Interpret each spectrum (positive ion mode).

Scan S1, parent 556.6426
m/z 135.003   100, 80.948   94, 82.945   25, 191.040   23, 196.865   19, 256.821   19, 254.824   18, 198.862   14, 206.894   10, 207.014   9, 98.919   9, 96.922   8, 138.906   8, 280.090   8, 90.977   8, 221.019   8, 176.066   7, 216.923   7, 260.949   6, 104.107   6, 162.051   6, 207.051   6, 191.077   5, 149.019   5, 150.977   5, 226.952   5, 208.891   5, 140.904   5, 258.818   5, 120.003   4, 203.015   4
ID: Reads as inorganic or metal-containing ion. RT = 0.3 min

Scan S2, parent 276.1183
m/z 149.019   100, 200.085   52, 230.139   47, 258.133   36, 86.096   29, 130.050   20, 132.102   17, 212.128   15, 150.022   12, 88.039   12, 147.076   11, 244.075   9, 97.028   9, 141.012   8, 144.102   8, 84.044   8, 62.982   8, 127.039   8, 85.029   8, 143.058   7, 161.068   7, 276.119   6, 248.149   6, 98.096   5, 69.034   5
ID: Ion C10H18N3O6+, likely [M+H]+ of C10H17N3O6; structure open. A better scan would help confirm this. RT = 0.3 min.
Assigned peaks: 69.034 = C4H5O+; 84.044 = C4H6NO+; 85.029 = C4H5O2+; 86.096 = C5H12N+; 88.039 = C3H6NO2+; 97.028 = C5H5O2+; 98.096 = C6H12N+; 127.039 = C6H7O3+; 130.050 = C5H8NO3+; 132.102 = C6H14NO2+; 144.102 = C7H14NO2+; 147.076 = C5H11N2O3+; 149.019 = C3H5N2O5+; 276.119 = C10H18N3O6+ precursor

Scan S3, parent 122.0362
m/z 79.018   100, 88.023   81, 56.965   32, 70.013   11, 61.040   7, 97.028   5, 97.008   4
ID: By mass alone: 79.018 C5H3O+. Formula: undetermined. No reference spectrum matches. RT = 0.4 min

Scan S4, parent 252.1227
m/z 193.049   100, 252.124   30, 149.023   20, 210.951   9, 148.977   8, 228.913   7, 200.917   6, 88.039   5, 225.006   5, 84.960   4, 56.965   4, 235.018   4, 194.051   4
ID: Ion C13H18NO4+, likely [M]+ of C13H18NO4; structure open. RT = 0.7 min.
Possible structures for C13H18NO4 [M]+ (probability): 2-(2-carboxybenzoyl)oxyethyl-trimethylazanium, C[N+](C)(C)CCOC(=O)c1ccccc1C(=O)O: 0.46; C[N+](C)(C)CCOC(=O)c1ccc(C(=O)O)cc1 (in silico): 0.06; not listed: 0.48
Assigned peaks: 88.039 = C3H6NO2+; 149.023 = C8H5O3+; 193.049 = C10H9O4+ (loss of C3H9N); 252.124 = C13H18NO4+ precursor

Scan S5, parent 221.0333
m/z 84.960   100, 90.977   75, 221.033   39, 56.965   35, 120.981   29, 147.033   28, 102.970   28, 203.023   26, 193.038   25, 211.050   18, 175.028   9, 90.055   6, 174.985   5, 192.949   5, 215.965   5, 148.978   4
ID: Likely calcium adduct ion: CaC6H13O6+. RT = 0.8 min

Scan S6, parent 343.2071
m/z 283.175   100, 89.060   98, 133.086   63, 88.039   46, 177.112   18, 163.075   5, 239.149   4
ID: [M+NH4]+ of C13H27NO8; best candidate, uncertain: NC(=O)OCCOCCOCCOCCOCCOCCO. Class: Carboxylic acids and derivatives. RT = 2.1 min.
Possible structures for C13H27NO8 [M+NH4]+ (probability): NC(=O)OCCOCCOCCOCCOCCOCCO: 0.62; not listed: 0.38
Assigned peaks: 88.039 = C3H6NO2+; 89.060 = C4H9O2+; 133.086 = C6H13O3+; 163.075 = C10H11O2+; 177.112 = C8H17O4+; 239.149 = C10H23O6+; 283.175 = C12H27O7+ (loss of CH4N2O)

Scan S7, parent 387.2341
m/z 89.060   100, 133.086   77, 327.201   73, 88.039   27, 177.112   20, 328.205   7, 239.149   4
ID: Ion C15H35N2O9+, likely [M+NH4]+ of C15H31NO9; structure open. RT = 2.4 min.
Possible structures for C15H31NO9 [M+NH4]+ (probability): NC(=O)OCCOCCOCCOCCOCCOCCOCCO (in silico): 0.20; not listed: 0.80
Assigned peaks: 88.039 = C3H6NO2+; 89.060 = C4H9O2+; 133.086 = C6H13O3+; 177.112 = C8H17O4+; 239.149 = C10H23O6+; 327.201 = C14H31O8+ (loss of CH4N2O)

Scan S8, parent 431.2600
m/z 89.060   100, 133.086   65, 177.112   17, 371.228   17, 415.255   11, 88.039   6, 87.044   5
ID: Ion C17H39N2O10+, likely [M+NH4]+ of C17H35NO10; structure open. RT = 2.6 min.
Possible structures for C17H35NO10 [M+NH4]+ (probability): NC(=O)OCCOCCOCCOCCOCCOCCOCCOCCO (in silico): 0.22; not listed: 0.78
Assigned peaks: 87.044 = C4H7O2+; 88.039 = C3H6NO2+; 89.060 = C4H9O2+; 133.086 = C6H13O3+; 177.112 = C8H17O4+; 371.228 = C16H35O9+ (loss of CH4N2O)

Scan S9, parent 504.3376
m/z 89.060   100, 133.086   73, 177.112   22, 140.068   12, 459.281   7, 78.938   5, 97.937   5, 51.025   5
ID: [M+NH4]+ of C22H46O11; best candidate, uncertain: CCOCCOCCOCCOCCOCCOCCOCCOCCOCCOCCO. Class: Organooxygen compounds. RT = 2.8 min.
Possible structures for C22H46O11 [M+NH4]+ (probability): CCOCCOCCOCCOCCOCCOCCOCCOCCOCCOCCO: 0.62; OCCOCCOCCOCCOCCCCOCCOCCOCCOCCOCCO: 0.03; not listed: 0.35
Assigned peaks: 89.060 = C4H9O2+; 133.086 = C6H13O3+; 177.112 = C8H17O4+; 459.281 = C20H43O11+ (loss of C2H7N)

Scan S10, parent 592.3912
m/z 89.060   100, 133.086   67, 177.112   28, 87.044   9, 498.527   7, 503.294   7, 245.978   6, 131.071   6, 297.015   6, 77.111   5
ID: Ion C26H58NO13+, likely [M+NH4]+ of C26H54O13; structure open. Class: Organooxygen compounds. RT = 3.0 min.
Possible structures for C26H54O13 [M+NH4]+ (probability): CCOCCOCCOCCOCCOCCOCCOCCOCCOCCOCCOCCOCCO: 0.43; OCCOCCOCCOCCOCCOCCCCOCCOCCOCCOCCOCCOCCO: 0.05; not listed: 0.52
Assigned peaks: 87.044 = C4H7O2+; 89.060 = C4H9O2+; 131.071 = C6H11O3+; 133.086 = C6H13O3+; 177.112 = C8H17O4+

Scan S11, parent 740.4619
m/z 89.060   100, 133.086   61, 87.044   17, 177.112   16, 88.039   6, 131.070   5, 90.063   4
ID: [M+NH4]+ of C32H66O17, probably HO-PEG16-OH, OCCOCCOCCOCCOCCOCCOCCOCCOCCOCCOCCOCCOCCOCCOCCOCCO. Class: Organooxygen compounds. RT = 3.3 min.
Possible structures for C32H66O17 [M+NH4]+ (probability): HO-PEG16-OH, OCCOCCOCCOCCOCCOCCOCCOCCOCCOCCOCCOCCOCCOCCOCCOCCO: 0.84; not listed: 0.16
Assigned peaks: 87.044 = C4H7O2+; 89.060 = C4H9O2+; 131.070 = C6H11O3+; 133.086 = C6H13O3+; 177.112 = C8H17O4+

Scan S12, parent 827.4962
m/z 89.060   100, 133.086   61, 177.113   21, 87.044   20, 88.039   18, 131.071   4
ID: By mass alone: 133.086 C6H13O3+, 89.060 C4H9O2+, 88.039 C3H6NO2+, 87.044 C4H7O2+. Possible markers: 133.086 (polyethylene glycol unit), 89.060 (polyethylene glycol unit). Formula: undetermined. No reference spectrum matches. RT = 3.4 min

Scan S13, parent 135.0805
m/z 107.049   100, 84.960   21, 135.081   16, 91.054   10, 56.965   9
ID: Best ion formula, uncertain: C9H11O+. This spectrum alone may not be enough to confirm it. RT = 3.5 min.
Assigned peaks: 91.054 = C7H7+ (loss of C2H4O); 107.049 = C7H7O+ (loss of C2H4); 135.081 = C9H11O+ precursor

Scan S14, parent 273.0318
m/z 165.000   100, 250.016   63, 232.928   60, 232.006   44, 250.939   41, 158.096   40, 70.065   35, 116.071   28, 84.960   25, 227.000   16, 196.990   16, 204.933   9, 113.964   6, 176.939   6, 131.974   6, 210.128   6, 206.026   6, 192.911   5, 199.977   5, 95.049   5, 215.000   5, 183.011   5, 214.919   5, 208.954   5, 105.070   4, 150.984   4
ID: By mass alone: 70.065 C4H8N+. Possible markers: 70.065 (proline immonium). Formula: undetermined. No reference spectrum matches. RT = 3.7 min

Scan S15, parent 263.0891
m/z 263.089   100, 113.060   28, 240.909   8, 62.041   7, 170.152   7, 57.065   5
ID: Best ion formula, uncertain: C12H16NaO5+. A better scan would help confirm this. RT = 3.8 min.
Assigned peaks: 113.060 = C6H9O2+; 263.089 = C12H16NaO5+ precursor

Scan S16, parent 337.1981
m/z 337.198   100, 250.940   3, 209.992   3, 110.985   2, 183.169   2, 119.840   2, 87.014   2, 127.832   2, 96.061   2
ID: Best ion formula, uncertain: C17H30NaO5+. This ion alone may not settle the call. RT = 3.9 min
